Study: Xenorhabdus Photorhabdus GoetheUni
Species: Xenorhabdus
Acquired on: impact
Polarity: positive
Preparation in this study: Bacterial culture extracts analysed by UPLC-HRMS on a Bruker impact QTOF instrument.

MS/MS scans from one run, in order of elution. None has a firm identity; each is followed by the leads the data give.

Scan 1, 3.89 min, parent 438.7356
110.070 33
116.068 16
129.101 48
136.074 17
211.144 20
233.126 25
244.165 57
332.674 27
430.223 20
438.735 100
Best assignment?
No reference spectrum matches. No confident formula. Fragments with one fitting formula: 116.068 C5H10NO2+.

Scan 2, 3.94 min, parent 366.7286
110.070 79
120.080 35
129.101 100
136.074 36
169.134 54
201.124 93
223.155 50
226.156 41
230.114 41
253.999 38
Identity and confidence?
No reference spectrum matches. No confident formula. Fragments with one fitting formula: 120.080 C8H10N+. Commonly read as 120.080 (phenylalanine immonium), though other structures fit.

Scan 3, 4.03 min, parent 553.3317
110.069 5 C5H8N3+
129.101 7 C6H13N2O+
147.075 19 C5H11N2O3+
183.149 14 C10H19N2O+
211.144 24
212.147 7
227.102 6
244.129 100
245.131 10
553.332 26 C26H45N6O7+ precursor
Which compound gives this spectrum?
Tentatively CC(C)CC(N)C(=O)N1CCCC1C(=O)NC(C(=O)N1CCCC1C(=O)NC(CCC(N)=O)C(=O)O)C(C)C or a related isomer (C26H44N6O7, [M+H]+). Estimated probability 0.52.
Candidates for C26H44N6O7 [M+H]+, with the chance of each: 0.52 CC(C)CC(N)C(=O)N1CCCC1C(=O)NC(C(=O)N1CCCC1C(=O)NC(CCC(N)=O)C(=O)O)C(C)C | 0.07 CCC(C)C(N)C(=O)N1CCCC1C(=O)NC(C(=O)N1CCCC1C(=O)NC(CCC(N)=O)C(=O)O)C(C)C (in silico) | 0.41 something else

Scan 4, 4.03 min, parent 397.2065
110.069 48 C5H8N3+
115.084 17 C5H11N2O+
120.079 33 C8H10N+
129.102 29 C6H13N2O+
156.076 28 C6H10N3O2+
169.060 16 C7H9N2O3+
183.148 57 C10H19N2O+
229.154 100
266.114 56
351.202 30 C17H27N4O4+ (loss of CH2O2)
Best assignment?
C18H29N4O6+; most likely C18H28N4O6 as [M+H]+. No structure assigned. Estimated probability 0.72.

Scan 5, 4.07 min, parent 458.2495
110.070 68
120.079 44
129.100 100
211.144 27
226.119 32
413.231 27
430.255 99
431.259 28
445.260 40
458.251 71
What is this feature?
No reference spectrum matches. No confident formula. Neutral losses: CO to 430.255.

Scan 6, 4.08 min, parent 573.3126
112.086 8 C5H10N3+
155.080 6 C7H11N2O2+
157.108 6 C6H13N4O+
169.108 8
197.103 9
217.132 5 C13H17N2O+
413.229 5
476.261 5 C22H34N7O5+ (loss of C5H7NO)
556.289 10 C27H38N7O6+ (loss of NH3)
573.314 100 C27H41N8O6+ precursor
What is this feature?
Tentatively NC(N)=NCCCC(N)C(=O)NCC(=O)N1CCCC1C(=O)NC(Cc1ccccc1)C(=O)N1CCCC1C(=O)O or a related isomer (C27H40N8O6, [M+H]+). Class: Polypeptides. Estimated probability 0.51.
Candidates for C27H40N8O6 [M+H]+, with the chance of each: 0.13 NC(N)=NCCCC(N)C(=O)NCC(=O)N1CCCC1C(=O)NC(Cc1ccccc1)C(=O)N1CCCC1C(=O)O | 0.87 something else

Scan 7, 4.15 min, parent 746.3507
217.133 35
244.164 58 C11H22N3O3+
284.123 49
383.194 28
397.206 25
496.275 18
682.356 26
742.400 57
743.399 33
746.353 100 C35H52N7O9S+ precursor
Best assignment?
C35H52N7O9S+; most likely C35H51N7O9S as [M+H]+. No structure assigned. Class: Polypeptides. This scan alone may not settle the call. Estimated probability 0.88.
Candidates for C35H51N7O9S [M+H]+, with the chance of each: 0.16 CS(=O)CCC(NC(=O)C1CCC(=O)N1)C(=O)N1CCCC1C(=O)NC(Cc1ccccc1)C(=O)N1CCCC1C(=O)NC(CCCCN)C(=O)O (in silico) | 0.84 something else

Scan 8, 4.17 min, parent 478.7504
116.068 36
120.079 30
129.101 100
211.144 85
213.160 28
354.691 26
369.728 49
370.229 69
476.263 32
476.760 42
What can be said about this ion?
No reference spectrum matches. No confident formula. Fragments with one fitting formula: 116.068 C5H10NO2+.
